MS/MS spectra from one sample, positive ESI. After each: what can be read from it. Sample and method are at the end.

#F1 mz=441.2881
362.336[329]
361.376[95]
361.330[999] <C21H45O4+>
303.199[105]
300.319[113]
260.992[80]
197.093[82]
177.109[106]
151.097[624] <C6H15O4+>
141.125[98]
133.087[250] <C6H13O3+>
109.098[83]
105.072[92] <C5H13S+>
89.057[88]
Assignment: Likely 2-[2-(2-pentadecoxyethoxy)ethoxy]ethyl hydrogen sulfate, CCCCCCCCCCCCCCCOCCOCCOCCOS(=O)(=O)O or a close isomer (C21H44O7S, [M+H]+). (p = 0.71). Observed at 450 s.
Structure candidates for C21H44O7S [M+H]+, most likely first: 2-[2-(2-pentadecoxyethoxy)ethoxy]ethyl hydrogen sulfate, CCCCCCCCCCCCCCCOCCOCCOCCOS(=O)(=O)O 0.71; none of these 0.29

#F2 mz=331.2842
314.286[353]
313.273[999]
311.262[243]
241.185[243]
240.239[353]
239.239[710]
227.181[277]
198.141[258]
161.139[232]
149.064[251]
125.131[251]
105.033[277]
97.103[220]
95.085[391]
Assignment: Ion formula C19H39O4+; adduct and structure open. Some main peaks are unassigned, so the spectrum may be mixed. Observed at 446 s.

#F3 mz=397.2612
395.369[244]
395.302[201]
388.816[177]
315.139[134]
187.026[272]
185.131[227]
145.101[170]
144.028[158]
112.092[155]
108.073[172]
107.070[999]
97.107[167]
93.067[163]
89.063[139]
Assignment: Low-mass fragments fit 145.101 C11H13+, 107.070 C4H11O3+. Observed at 443 s.

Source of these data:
Sample origin: Homo sapiens
Mass spectrometer: maXis
Treatment: personal products resumed
Clinical group: healthy
Material: skin swab, Arm
Method: C18 positive ESI, maXis Q-TOF
Time: week 9
Title: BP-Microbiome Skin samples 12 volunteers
